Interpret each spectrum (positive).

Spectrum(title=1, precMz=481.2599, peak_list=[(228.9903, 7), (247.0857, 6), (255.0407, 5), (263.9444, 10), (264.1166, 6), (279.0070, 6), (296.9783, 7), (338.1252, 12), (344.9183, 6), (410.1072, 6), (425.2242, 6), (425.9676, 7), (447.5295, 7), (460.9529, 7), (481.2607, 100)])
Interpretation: Tentative composition C20H42NaO11+. This ion alone may not settle the call. Retention time: 2.6 min.

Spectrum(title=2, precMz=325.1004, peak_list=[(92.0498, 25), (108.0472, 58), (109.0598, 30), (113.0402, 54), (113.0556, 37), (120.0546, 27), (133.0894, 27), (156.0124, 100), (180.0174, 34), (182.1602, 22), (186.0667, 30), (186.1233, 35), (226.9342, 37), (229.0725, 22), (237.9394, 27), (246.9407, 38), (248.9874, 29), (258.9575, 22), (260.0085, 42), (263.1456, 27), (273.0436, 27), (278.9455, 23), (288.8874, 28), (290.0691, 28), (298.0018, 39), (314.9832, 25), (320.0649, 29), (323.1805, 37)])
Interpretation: Fragments with one fitting formula: 120.0546 C6H6N3+, 92.0498 C6H6N+. Retention time: 3.8 min.

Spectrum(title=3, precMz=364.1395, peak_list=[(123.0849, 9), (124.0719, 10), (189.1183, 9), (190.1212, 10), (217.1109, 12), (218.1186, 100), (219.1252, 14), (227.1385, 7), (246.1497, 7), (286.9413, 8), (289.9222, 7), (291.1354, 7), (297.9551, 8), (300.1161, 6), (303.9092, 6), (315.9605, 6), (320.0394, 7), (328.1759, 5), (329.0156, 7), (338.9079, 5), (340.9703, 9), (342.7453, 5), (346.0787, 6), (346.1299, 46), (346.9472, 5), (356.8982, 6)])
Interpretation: Tentative composition C18H22NO7+. Retention time: 4.0 min.

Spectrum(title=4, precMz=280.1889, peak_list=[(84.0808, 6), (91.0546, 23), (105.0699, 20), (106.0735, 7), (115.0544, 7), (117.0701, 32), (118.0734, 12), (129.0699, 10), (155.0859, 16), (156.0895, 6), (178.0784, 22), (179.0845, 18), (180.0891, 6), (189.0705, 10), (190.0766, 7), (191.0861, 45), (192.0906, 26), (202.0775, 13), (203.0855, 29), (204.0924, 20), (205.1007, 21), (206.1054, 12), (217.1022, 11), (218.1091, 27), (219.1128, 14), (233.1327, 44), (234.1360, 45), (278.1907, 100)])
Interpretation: Fragments with one fitting formula: 117.0701 C9H9+, 105.0699 C8H9+, 84.0808 C5H10N+. Retention time: 4.3 min.

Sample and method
Study organism: Homo sapiens
MS platform: maXis
Study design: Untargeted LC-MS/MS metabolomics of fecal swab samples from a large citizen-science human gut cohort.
Study: AmericanGut3K dataset
